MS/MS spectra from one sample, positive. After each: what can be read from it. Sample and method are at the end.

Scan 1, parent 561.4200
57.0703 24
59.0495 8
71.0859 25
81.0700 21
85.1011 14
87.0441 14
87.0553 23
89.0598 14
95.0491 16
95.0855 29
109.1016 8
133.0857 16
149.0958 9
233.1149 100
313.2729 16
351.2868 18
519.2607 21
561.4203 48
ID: By mass alone: 109.1016 C8H13+, 95.0855 C7H11+, 89.0598 C4H9O2+, 87.0553 C3H7N2O+, 87.0441 C4H7O2+, 85.1011 C6H13+, 81.0700 C6H9+, 71.0859 C5H11+, 59.0495 C3H7O+, 57.0703 C4H9+. No confident formula. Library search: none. Elutes at 5.4 min.

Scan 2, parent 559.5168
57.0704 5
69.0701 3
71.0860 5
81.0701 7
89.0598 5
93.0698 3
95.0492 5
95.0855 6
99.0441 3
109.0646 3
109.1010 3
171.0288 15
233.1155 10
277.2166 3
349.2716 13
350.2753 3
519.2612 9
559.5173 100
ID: By mass alone: 109.1010 C8H13+, 95.0855 C7H11+, 93.0698 C7H9+, 89.0598 C4H9O2+, 81.0701 C6H9+, 71.0860 C5H11+, 69.0701 C5H9+, 57.0704 C4H9+. Possible markers: 89.0598 (polyethylene glycol unit). No confident formula. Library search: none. Elutes at 5.4 min.

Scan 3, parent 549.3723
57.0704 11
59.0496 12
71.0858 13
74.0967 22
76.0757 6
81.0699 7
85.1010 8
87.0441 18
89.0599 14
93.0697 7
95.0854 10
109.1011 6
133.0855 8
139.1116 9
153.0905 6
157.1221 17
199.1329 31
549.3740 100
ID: Best ion formula, uncertain: C30H54NaO7+. This scan alone may not settle the call. Elutes at 5.4 min.
Peak assignments: m/z 57.0704 C4H9+ | m/z 59.0496 C3H7O+ | m/z 71.0858 C5H11+ | m/z 81.0699 C6H9+ | m/z 85.1010 C6H13+ | m/z 87.0441 C4H7O2+ | m/z 93.0697 C7H9+ | m/z 95.0854 C7H11+ | m/z 109.1011 C8H13+ | m/z 139.1116 C9H15O+ | m/z 153.0905 C9H13O2+ | m/z 157.1221 C9H17O2+ | m/z 199.1329 C11H19O3+ | m/z 549.3740 C30H54NaO7+ (precursor)

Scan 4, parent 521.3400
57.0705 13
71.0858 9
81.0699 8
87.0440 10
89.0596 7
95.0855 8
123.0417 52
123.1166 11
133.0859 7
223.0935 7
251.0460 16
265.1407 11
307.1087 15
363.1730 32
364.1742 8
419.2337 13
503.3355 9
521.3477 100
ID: By mass alone: 123.1166 C9H15+, 95.0855 C7H11+, 89.0596 C4H9O2+, 87.0440 C4H7O2+, 81.0699 C6H9+, 71.0858 C5H11+, 57.0705 C4H9+. No confident formula. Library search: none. Elutes at 5.4 min.

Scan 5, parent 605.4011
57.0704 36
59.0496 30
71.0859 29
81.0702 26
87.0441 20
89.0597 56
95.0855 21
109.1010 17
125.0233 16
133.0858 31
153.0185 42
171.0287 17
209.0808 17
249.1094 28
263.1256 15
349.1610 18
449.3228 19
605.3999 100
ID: Best ion formula, uncertain: C33H58NaO8+. Elutes at 5.4 min.
Peak assignments: m/z 57.0704 C4H9+ | m/z 59.0496 C3H7O+ | m/z 71.0859 C5H11+ | m/z 81.0702 C6H9+ | m/z 87.0441 C4H7O2+ | m/z 95.0855 C7H11+ | m/z 109.1010 C8H13+ | m/z 125.0233 C6H5O3+ | m/z 153.0185 C7H5O4+ | m/z 171.0287 C7H7O5+ | m/z 209.0808 C11H13O4+ | m/z 249.1094 C12H18NaO4+ | m/z 263.1256 C13H20NaO4+ | m/z 349.1610 C17H26NaO6+ | m/z 449.3228 C25H46NaO5+ | m/z 605.3999 C33H58NaO8+ (precursor)

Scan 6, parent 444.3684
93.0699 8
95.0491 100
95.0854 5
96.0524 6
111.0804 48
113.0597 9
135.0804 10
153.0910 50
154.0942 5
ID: Formula candidates: C25H50NO5+ 0.65. If C25H50NO5+: fragments: 153.0910 C9H13O2+, 135.0804 C9H11O+, 113.0597 C6H9O2+, 111.0804 C7H11O+, 95.0854 C7H11+, 95.0491 C6H7O+, 93.0699 C7H9+. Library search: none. Elutes at 5.4 min.

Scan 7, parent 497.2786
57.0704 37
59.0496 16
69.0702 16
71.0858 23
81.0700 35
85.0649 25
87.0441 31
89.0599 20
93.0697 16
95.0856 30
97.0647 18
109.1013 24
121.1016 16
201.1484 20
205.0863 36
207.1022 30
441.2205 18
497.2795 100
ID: C28H43NaO4P+; most likely C28H43O4P as [M+Na]+. No structure assigned. This ion alone may not settle the call. Elutes at 5.4 min.
Peak assignments: m/z 57.0704 C4H9+ | m/z 59.0496 C3H7O+ | m/z 69.0702 C5H9+ | m/z 71.0858 C5H11+ | m/z 81.0700 C6H9+ | m/z 85.0649 C5H9O+ | m/z 93.0697 C7H9+ | m/z 95.0856 C7H11+ | m/z 97.0647 C6H9O+ | m/z 109.1013 C8H13+ | m/z 497.2795 C28H43NaO4P+ (precursor)

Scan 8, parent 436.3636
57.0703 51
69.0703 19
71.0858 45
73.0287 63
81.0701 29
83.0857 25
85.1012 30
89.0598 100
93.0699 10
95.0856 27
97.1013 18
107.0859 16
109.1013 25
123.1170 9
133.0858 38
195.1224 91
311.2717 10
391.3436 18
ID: C23H50NO6+; most likely C23H46O6 as [M+NH4]+. No structure assigned. Elutes at 5.4 min.
Peak assignments: m/z 57.0703 C4H9+ | m/z 69.0703 C5H9+ | m/z 71.0858 C5H11+ | m/z 73.0287 C3H5O2+ | m/z 81.0701 C6H9+ | m/z 83.0857 C6H11+ | m/z 85.1012 C6H13+ | m/z 93.0699 C7H9+ | m/z 95.0856 C7H11+ | m/z 97.1013 C7H13+ | m/z 107.0859 C8H11+ | m/z 109.1013 C8H13+ | m/z 123.1170 C9H15+ | m/z 195.1224 C8H19O5+ | m/z 391.3436 C22H47O5+
Chance of each structure for C23H46O6 [M+NH4]+: CCCCCCCCCCCCCCOCCOCCOCCOCCOC=O (in silico): 0.21 | something else: 0.79

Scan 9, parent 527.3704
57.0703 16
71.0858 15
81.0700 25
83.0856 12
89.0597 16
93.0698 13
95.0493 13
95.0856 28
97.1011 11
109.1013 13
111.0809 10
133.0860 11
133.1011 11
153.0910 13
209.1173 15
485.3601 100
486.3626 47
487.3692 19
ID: Neutral losses: C2H2O to 485.3601. By mass alone: 133.1011 C10H13+, 111.0809 C7H11O+, 109.1013 C8H13+, 97.1011 C7H13+, 95.0856 C7H11+, 93.0698 C7H9+, 89.0597 C4H9O2+, 83.0856 C6H11+, 81.0700 C6H9+, 71.0858 C5H11+, 57.0703 C4H9+. Possible markers: 89.0597 (polyethylene glycol unit). No confident formula. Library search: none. Elutes at 5.4 min.

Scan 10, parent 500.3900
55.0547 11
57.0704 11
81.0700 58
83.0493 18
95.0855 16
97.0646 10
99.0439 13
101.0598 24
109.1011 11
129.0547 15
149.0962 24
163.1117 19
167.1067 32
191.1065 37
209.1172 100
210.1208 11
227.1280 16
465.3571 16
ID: By mass alone: 109.1011 C8H13+, 95.0855 C7H11+, 81.0700 C6H9+, 57.0704 C4H9+, 55.0547 C4H7+. No confident formula. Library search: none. Elutes at 5.4 min.

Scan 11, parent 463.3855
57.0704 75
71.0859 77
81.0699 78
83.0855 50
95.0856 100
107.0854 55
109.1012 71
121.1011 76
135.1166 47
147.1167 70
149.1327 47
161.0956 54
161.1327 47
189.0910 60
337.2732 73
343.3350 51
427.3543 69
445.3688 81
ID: By mass alone: 161.1327 C12H17+, 149.1327 C11H17+, 147.1167 C11H15+, 135.1166 C10H15+, 109.1012 C8H13+, 107.0854 C8H11+, 95.0856 C7H11+, 83.0855 C6H11+, 81.0699 C6H9+, 71.0859 C5H11+, 57.0704 C4H9+. No confident formula. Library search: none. Elutes at 5.4 min.

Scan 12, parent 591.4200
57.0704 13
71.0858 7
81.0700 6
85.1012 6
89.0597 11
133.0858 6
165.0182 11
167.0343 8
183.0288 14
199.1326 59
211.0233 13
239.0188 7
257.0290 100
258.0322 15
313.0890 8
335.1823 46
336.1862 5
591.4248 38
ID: By mass alone: 89.0597 C4H9O2+, 85.1012 C6H13+, 81.0700 C6H9+, 71.0858 C5H11+, 57.0704 C4H9+. No confident formula. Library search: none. Elutes at 5.5 min.

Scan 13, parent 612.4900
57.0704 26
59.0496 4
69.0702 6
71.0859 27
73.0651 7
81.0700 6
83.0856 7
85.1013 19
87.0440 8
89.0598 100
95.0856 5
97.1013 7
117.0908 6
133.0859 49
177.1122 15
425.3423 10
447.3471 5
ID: By mass alone: 97.1013 C7H13+, 95.0856 C7H11+, 89.0598 C4H9O2+, 87.0440 C4H7O2+, 85.1013 C6H13+, 83.0856 C6H11+, 81.0700 C6H9+, 71.0859 C5H11+, 69.0702 C5H9+, 57.0704 C4H9+. Possible markers: 89.0598 (polyethylene glycol unit). No confident formula. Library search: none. Elutes at 5.5 min.

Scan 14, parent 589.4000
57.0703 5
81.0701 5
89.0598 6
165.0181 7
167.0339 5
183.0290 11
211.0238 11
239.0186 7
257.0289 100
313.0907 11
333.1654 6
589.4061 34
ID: By mass alone: 89.0598 C4H9O2+, 81.0701 C6H9+, 57.0703 C4H9+. No confident formula. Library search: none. Elutes at 5.5 min.

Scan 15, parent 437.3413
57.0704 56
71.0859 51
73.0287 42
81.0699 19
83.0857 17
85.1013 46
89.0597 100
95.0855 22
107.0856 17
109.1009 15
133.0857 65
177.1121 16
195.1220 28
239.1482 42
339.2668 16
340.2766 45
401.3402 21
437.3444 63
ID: Best ion formula, uncertain: C30H45O2+. This ion alone may not settle the call. Elutes at 5.5 min.
Peak assignments: m/z 57.0704 C4H9+ | m/z 71.0859 C5H11+ | m/z 73.0287 C3H5O2+ | m/z 81.0699 C6H9+ | m/z 83.0857 C6H11+ | m/z 85.1013 C6H13+ | m/z 95.0855 C7H11+ | m/z 107.0856 C8H11+ | m/z 109.1009 C8H13+ | m/z 339.2668 C24H35O+ | m/z 340.2766 C24H36O+• | m/z 437.3444 C30H45O2+ (precursor)

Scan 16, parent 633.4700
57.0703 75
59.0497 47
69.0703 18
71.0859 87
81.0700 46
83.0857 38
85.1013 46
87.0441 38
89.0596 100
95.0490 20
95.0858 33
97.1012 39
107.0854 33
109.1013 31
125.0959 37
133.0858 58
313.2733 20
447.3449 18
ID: C36H66NaO7+; most likely C36H66O7 as [M+Na]+. No structure assigned. Elutes at 5.5 min.
Peak assignments: m/z 57.0703 C4H9+ | m/z 59.0497 C3H7O+ | m/z 69.0703 C5H9+ | m/z 71.0859 C5H11+ | m/z 81.0700 C6H9+ | m/z 83.0857 C6H11+ | m/z 85.1013 C6H13+ | m/z 87.0441 C4H7O2+ | m/z 95.0490 C6H7O+ | m/z 95.0858 C7H11+ | m/z 97.1012 C7H13+ | m/z 107.0854 C8H11+ | m/z 109.1013 C8H13+ | m/z 313.2733 C19H37O3+

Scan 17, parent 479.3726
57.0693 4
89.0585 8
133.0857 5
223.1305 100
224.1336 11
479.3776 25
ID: Best ion formula, uncertain: C27H52NaO5+. Elutes at 5.5 min.
Peak assignments: m/z 57.0693 C4H9+ | m/z 223.1305 C11H20NaO3+

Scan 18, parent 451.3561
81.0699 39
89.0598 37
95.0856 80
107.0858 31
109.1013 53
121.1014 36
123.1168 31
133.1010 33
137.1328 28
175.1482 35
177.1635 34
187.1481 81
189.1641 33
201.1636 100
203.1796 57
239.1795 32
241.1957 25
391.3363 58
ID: [M+H-H2O]+ of C31H48O3, probably methyl betulonate, C=C(C)C1CCC2(C(=O)OC)CCC3(C)C(CCC4C5(C)CCC(=O)C(C)(C)C5CCC43C)C12. Elutes at 5.5 min.
Peak assignments: m/z 81.0699 C6H9+ | m/z 95.0856 C7H11+ | m/z 107.0858 C8H11+ | m/z 109.1013 C8H13+ | m/z 123.1168 C9H15+ | m/z 133.1010 C10H13+ | m/z 137.1328 C10H17+ | m/z 175.1482 C13H19+ | m/z 177.1635 C13H21+ | m/z 187.1481 C14H19+ | m/z 189.1641 C14H21+ | m/z 201.1636 C15H21+ | m/z 203.1796 C15H23+ | m/z 239.1795 C18H23+ | m/z 241.1957 C18H25+ | m/z 391.3363 C29H43+
Chance of each structure for C31H48O3 [M+H-H2O]+: methyl betulonate, C=C(C)C1CCC2(C(=O)OC)CCC3(C)C(CCC4C5(C)CCC(=O)C(C)(C)C5CCC43C)C12: 0.72 | something else: 0.28

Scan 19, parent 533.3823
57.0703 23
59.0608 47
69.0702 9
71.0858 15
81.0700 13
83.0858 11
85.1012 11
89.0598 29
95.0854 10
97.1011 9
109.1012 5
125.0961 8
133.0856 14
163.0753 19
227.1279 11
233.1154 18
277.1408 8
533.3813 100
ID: C30H54NaO6+; most likely C30H54O6 as [M+Na]+. No structure assigned. This scan alone may not settle the call. Elutes at 5.5 min.
Peak assignments: m/z 57.0703 C4H9+ | m/z 69.0702 C5H9+ | m/z 71.0858 C5H11+ | m/z 81.0700 C6H9+ | m/z 83.0858 C6H11+ | m/z 85.1012 C6H13+ | m/z 95.0854 C7H11+ | m/z 97.1011 C7H13+ | m/z 109.1012 C8H13+ | m/z 163.0753 C10H11O2+ | m/z 227.1279 C12H19O4+ | m/z 233.1154 C12H18NaO3+ | m/z 277.1408 C14H22NaO4+ | m/z 533.3813 C30H54NaO6+ (precursor)

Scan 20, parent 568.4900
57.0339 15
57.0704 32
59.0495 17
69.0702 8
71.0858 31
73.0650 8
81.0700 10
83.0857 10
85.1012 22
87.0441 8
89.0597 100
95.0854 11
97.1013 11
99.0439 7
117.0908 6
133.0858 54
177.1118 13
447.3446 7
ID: By mass alone: 97.1013 C7H13+, 95.0854 C7H11+, 89.0597 C4H9O2+, 87.0441 C4H7O2+, 85.1012 C6H13+, 83.0857 C6H11+, 81.0700 C6H9+, 71.0858 C5H11+, 69.0702 C5H9+, 59.0495 C3H7O+, 57.0704 C4H9+, 57.0339 C3H5O+. Possible markers: 89.0597 (polyethylene glycol unit). No confident formula. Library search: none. Elutes at 5.5 min.

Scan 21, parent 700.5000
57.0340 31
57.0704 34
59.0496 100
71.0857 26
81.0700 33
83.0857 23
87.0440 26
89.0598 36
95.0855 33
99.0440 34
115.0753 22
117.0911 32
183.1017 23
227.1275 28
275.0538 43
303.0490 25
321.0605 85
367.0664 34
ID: By mass alone: 95.0855 C7H11+, 89.0598 C4H9O2+, 87.0440 C4H7O2+, 83.0857 C6H11+, 81.0700 C6H9+, 71.0857 C5H11+, 59.0496 C3H7O+, 57.0704 C4H9+, 57.0340 C3H5O+. Possible markers: 89.0598 (polyethylene glycol unit). No confident formula. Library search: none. Elutes at 5.5 min.

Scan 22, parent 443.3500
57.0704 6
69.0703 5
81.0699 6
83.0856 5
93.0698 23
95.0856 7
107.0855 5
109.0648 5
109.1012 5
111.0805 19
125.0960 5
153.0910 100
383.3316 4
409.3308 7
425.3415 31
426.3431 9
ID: C29H47O3+; most likely C29H46O3 as [M+H]+. No structure assigned. Elutes at 5.5 min.
Peak assignments: m/z 57.0704 C4H9+ | m/z 69.0703 C5H9+ | m/z 81.0699 C6H9+ | m/z 83.0856 C6H11+ | m/z 93.0698 C7H9+ | m/z 95.0856 C7H11+ | m/z 107.0855 C8H11+ | m/z 109.0648 C7H9O+ | m/z 109.1012 C8H13+ | m/z 111.0805 C7H11O+ | m/z 153.0910 C9H13O2+ | m/z 383.3316 C27H43O+ | m/z 425.3415 C29H45O2+
Chance of each structure for C29H46O3 [M+H]+: 7-Oxocholesteryl acetate, CC(=O)OC1CCC2(C)C(=CC(=O)C3C2CCC2(C)C(C(C)CCCC(C)C)CCC32)C1: 0.24 | CC(=O)C1(O)CCC2(C)C(=CC(=O)C3C2CCC2(C)C(C(C)CCCC(C)C)CCC32)C1: 0.04 | something else: 0.72

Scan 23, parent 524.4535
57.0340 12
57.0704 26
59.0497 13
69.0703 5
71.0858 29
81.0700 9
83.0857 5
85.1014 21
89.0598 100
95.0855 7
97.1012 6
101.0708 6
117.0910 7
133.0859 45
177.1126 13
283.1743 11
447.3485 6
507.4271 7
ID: Tentatively CCCCCCCCCCCCCCCCOCCOCCOCCOCCOCCOCCO or a related isomer (C28H58O7, [M+NH4]+). Elutes at 5.5 min.
Peak assignments: m/z 57.0340 C3H5O+ | m/z 57.0704 C4H9+ | m/z 59.0497 C3H7O+ | m/z 69.0703 C5H9+ | m/z 71.0858 C5H11+ | m/z 81.0700 C6H9+ | m/z 83.0857 C6H11+ | m/z 85.1014 C6H13+ | m/z 95.0855 C7H11+ | m/z 97.1012 C7H13+ | m/z 117.0910 C6H13O2+ | m/z 283.1743 C12H27O7+ | m/z 507.4271 C28H59O7+
Chance of each structure for C28H58O7 [M+NH4]+: CCCCCCCCCCCCCCCCOCCOCCOCCOCCOCCOCCO: 0.63 | something else: 0.37

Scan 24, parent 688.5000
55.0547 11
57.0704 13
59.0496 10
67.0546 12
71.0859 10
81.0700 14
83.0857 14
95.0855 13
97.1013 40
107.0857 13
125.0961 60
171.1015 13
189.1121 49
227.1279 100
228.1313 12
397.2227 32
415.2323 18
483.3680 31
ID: Best ion formula, uncertain: C37H70NO10+. Elutes at 5.5 min.
Peak assignments: m/z 55.0547 C4H7+ | m/z 57.0704 C4H9+ | m/z 59.0496 C3H7O+ | m/z 67.0546 C5H7+ | m/z 71.0859 C5H11+ | m/z 81.0700 C6H9+ | m/z 83.0857 C6H11+ | m/z 95.0855 C7H11+ | m/z 97.1013 C7H13+ | m/z 107.0857 C8H11+ | m/z 171.1015 C9H15O3+ | m/z 189.1121 C9H17O4+ | m/z 227.1279 C12H19O4+ | m/z 415.2323 C21H35O8+ | m/z 483.3680 C28H51O6+

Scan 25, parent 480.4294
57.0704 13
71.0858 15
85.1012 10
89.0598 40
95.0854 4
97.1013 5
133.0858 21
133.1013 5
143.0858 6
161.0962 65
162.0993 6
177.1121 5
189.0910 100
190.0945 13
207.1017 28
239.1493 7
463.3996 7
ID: By mass alone: 143.0858 C11H11+, 89.0598 C4H9O2+, 85.1012 C6H13+, 71.0858 C5H11+, 57.0704 C4H9+. Possible markers: 89.0598 (polyethylene glycol unit). No confident formula. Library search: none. Elutes at 5.5 min.

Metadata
Organism or sample type: Homo sapiens
Acquired on: Q Exactive
Material: arm skin swab
Extract: ethanol-water (9:1)
Method: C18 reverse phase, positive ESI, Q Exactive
Time: day 3
MassIVE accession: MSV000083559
